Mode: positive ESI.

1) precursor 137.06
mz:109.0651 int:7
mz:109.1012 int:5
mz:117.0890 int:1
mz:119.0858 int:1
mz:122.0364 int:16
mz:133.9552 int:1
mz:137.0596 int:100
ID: Small ions: 109.0651 C7H9O+. Observed at 310 s.

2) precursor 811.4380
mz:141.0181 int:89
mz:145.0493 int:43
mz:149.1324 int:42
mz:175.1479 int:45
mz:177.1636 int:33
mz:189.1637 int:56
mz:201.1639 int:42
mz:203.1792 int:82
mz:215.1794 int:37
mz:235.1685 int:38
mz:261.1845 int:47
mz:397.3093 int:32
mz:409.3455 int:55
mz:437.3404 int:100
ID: Small ions: 149.1324 C11H17+. Observed at 278 s.

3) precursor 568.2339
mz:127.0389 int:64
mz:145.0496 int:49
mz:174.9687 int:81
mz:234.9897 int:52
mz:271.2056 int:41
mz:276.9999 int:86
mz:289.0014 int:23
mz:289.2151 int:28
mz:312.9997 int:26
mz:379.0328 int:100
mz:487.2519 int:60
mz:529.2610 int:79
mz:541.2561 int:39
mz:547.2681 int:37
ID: Small ions: 145.0496 C6H9O4+, 127.0389 C6H7O3+. Observed at 269 s.

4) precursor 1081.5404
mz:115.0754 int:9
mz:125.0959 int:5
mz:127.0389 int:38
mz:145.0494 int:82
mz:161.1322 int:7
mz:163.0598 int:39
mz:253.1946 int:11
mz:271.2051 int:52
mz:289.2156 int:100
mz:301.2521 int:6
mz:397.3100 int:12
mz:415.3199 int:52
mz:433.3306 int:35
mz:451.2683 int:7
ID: Small ions: 161.1322 C12H17+, 127.0389 C6H7O3+, 125.0959 C8H13O+, 115.0754 C6H11O2+. Observed at 270 s.

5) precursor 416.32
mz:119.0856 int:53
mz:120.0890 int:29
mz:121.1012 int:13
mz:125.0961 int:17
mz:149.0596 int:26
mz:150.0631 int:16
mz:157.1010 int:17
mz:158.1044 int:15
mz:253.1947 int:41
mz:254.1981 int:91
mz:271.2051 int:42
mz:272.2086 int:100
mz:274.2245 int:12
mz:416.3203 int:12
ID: Small ions: 157.1010 C12H13+, 125.0961 C8H13O+, 119.0856 C9H11+. Observed at 290 s.

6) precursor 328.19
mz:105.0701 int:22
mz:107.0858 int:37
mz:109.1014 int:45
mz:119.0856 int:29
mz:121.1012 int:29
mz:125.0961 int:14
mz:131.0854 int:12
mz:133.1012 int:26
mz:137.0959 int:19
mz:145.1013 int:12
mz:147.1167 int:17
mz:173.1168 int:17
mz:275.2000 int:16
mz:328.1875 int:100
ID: Small ions: 147.1167 C11H15+, 145.1013 C11H13+, 137.0959 C9H13O+, 133.1012 C10H13+, 131.0854 C10H11+, 125.0961 C8H13O+, 119.0856 C9H11+, 109.1014 C8H13+, 107.0858 C8H11+, 105.0701 C8H9+. Observed at 270 s.

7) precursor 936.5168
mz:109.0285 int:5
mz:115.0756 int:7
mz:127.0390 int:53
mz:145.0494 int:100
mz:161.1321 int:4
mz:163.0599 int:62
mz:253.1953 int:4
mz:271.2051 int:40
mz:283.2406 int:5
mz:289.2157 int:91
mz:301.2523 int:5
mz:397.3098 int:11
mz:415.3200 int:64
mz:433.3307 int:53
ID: Small ions: 145.0494 C6H9O4+, 127.0390 C6H7O3+, 115.0756 C6H11O2+. Observed at 273 s.

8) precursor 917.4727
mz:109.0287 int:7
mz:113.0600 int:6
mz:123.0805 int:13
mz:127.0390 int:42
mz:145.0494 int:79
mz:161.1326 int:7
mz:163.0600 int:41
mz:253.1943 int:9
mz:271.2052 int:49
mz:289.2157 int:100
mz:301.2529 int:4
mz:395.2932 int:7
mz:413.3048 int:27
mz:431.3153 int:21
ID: Small ions: 163.0600 C6H11O5+, 161.1326 C12H17+, 127.0390 C6H7O3+, 123.0805 C8H11O+, 113.0600 C6H9O2+, 109.0287 C6H5O2+. Observed at 268 s.

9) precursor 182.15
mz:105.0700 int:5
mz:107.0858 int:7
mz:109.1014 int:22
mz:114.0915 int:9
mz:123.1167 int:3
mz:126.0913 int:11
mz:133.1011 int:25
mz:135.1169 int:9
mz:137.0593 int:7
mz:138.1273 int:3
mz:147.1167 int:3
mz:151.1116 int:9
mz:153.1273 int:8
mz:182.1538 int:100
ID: No confident match or formula. Observed at 273 s.

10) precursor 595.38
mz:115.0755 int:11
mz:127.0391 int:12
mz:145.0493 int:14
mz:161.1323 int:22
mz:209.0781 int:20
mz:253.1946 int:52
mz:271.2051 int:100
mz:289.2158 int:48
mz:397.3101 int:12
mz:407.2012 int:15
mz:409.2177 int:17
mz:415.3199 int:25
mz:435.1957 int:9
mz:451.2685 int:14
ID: Small ions: 161.1323 C12H17+, 127.0391 C6H7O3+, 115.0755 C6H11O2+. Observed at 274 s.

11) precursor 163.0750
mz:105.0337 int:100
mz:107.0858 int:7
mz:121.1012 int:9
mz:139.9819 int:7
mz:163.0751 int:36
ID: Small ions: 107.0858 C8H11+. Observed at 313 s.

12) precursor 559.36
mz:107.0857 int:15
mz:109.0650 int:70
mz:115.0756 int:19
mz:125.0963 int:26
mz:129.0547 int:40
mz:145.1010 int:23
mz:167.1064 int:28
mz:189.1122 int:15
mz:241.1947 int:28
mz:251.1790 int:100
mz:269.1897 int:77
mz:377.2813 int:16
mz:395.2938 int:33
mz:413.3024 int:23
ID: Small ions: 145.1010 C11H13+, 129.0547 C6H9O3+, 125.0963 C8H13O+, 115.0756 C6H11O2+, 109.0650 C7H9O+, 107.0857 C8H11+. Observed at 284 s.

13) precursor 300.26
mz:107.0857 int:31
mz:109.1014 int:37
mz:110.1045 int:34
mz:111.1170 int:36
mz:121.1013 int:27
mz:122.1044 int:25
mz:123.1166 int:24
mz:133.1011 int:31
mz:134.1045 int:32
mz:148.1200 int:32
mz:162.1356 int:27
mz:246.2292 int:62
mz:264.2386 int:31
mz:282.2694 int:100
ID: The ion is C18H35O3+. What was isolated is the M+1 isotope of that ion. Observed at 275 s.

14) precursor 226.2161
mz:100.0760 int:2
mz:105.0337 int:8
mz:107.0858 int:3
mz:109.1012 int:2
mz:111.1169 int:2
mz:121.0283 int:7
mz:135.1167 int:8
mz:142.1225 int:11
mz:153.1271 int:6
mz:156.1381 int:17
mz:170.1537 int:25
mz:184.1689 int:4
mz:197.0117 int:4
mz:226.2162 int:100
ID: Small ions: 170.1537 C10H20NO+, 156.1381 C9H18NO+, 153.1271 C10H17O+, 142.1225 C8H16NO+, 111.1169 C8H15+, 109.1012 C8H13+, 100.0760 C5H10NO+. Observed at 301 s.

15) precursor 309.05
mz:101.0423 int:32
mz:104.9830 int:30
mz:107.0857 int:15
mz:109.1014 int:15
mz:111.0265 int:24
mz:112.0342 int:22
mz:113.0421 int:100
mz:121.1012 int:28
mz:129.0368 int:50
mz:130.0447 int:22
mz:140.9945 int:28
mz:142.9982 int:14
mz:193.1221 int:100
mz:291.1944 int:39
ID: Small ions: 107.0857 C8H11+. Observed at 304 s.

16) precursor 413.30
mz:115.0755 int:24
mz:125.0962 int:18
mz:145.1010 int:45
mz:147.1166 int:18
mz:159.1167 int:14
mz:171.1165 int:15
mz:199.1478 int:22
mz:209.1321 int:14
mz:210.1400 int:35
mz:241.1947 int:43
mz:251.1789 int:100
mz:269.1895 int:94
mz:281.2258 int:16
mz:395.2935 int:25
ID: Small ions: 171.1165 C13H15+, 159.1167 C12H15+, 147.1166 C11H15+, 145.1010 C11H13+, 125.0962 C8H13O+, 115.0755 C6H11O2+. Observed at 283 s.

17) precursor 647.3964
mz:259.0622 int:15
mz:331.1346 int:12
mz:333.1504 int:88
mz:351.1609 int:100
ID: No confident match or formula. Observed at 313 s.

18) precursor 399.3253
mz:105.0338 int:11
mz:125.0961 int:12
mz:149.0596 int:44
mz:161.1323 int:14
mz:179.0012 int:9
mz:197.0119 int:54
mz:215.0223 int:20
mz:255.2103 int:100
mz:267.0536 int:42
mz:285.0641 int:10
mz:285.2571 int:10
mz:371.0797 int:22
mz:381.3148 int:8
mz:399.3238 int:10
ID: Small ions: 161.1323 C12H17+, 125.0961 C8H13O+. Observed at 287 s.

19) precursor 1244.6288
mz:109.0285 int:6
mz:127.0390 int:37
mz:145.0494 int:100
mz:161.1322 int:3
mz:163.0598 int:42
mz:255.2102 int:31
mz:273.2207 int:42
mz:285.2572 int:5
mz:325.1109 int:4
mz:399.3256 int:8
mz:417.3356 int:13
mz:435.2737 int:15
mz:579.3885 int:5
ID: Small ions: 127.0390 C6H7O3+, 109.0285 C6H5O2+. Observed at 287 s.

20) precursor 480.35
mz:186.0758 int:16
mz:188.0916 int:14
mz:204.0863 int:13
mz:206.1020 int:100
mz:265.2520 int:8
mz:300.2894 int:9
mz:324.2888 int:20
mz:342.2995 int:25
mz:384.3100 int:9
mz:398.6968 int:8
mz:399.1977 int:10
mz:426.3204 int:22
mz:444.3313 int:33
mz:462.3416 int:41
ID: Unknown. Observed at 274 s.

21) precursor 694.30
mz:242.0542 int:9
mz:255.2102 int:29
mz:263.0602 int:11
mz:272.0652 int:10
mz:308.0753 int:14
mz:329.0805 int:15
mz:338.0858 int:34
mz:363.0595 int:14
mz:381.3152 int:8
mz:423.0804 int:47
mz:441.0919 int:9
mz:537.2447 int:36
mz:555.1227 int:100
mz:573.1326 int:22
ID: Not annotated. Observed at 293 s.

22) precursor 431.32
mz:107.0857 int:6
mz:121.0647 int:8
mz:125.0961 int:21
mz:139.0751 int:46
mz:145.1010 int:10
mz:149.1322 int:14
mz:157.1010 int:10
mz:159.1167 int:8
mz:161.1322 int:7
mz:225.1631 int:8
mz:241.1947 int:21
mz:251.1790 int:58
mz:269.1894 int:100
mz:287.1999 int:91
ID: Small ions: 161.1322 C12H17+, 159.1167 C12H15+, 157.1010 C12H13+, 149.1322 C11H17+, 145.1010 C11H13+, 125.0961 C8H13O+, 121.0647 C8H9O+, 107.0857 C8H11+. Observed at 283 s.

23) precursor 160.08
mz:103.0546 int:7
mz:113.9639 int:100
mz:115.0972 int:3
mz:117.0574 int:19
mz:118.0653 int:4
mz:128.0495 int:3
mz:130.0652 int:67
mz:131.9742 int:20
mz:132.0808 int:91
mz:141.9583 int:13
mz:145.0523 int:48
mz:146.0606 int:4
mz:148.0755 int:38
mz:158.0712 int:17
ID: Unassigned. Observed at 310 s.

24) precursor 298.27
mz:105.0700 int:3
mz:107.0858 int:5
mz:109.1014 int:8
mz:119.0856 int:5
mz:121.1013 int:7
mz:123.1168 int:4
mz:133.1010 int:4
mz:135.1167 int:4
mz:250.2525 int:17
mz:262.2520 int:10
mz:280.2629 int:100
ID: No annotation. Observed at 275 s.

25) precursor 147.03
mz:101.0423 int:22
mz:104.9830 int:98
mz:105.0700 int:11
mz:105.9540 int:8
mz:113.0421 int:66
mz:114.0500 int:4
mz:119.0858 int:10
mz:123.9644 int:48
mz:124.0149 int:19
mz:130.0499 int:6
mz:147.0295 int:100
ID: Unassigned. Observed at 306 s.

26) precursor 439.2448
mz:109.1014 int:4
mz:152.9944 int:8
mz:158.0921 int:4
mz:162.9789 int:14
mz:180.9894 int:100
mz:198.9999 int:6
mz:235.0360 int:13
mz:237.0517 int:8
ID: No confident match or formula. Observed at 309 s.

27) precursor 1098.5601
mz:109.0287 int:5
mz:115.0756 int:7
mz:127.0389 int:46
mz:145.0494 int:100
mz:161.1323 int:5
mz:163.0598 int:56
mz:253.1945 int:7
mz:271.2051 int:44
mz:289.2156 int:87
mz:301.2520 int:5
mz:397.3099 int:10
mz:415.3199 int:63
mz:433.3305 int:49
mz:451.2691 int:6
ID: Small ions: 127.0389 C6H7O3+, 115.0756 C6H11O2+, 109.0287 C6H5O2+. Observed at 269 s.

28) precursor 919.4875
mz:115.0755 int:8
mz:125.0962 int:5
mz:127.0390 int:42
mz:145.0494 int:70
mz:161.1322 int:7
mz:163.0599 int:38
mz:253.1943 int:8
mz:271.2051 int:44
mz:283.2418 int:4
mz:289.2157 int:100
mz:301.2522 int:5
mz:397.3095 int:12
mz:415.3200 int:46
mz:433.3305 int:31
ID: Small ions: 161.1322 C12H17+, 127.0390 C6H7O3+, 125.0962 C8H13O+, 115.0755 C6H11O2+. Observed at 274 s.

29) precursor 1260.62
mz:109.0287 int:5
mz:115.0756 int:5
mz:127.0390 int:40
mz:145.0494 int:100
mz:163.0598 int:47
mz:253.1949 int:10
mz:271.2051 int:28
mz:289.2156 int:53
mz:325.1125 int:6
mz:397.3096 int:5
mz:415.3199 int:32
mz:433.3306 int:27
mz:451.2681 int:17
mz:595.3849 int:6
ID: Small ions: 127.0390 C6H7O3+, 109.0287 C6H5O2+. Observed at 266 s.

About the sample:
Organisms in the study include: Homo sapiens, Felis catus
Instrument: qExactive
Study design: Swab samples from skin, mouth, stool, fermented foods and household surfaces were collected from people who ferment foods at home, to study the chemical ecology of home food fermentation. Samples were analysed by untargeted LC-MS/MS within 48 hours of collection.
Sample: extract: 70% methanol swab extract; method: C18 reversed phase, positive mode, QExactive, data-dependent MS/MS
Dataset: Fermentation Festival Samples GNPS
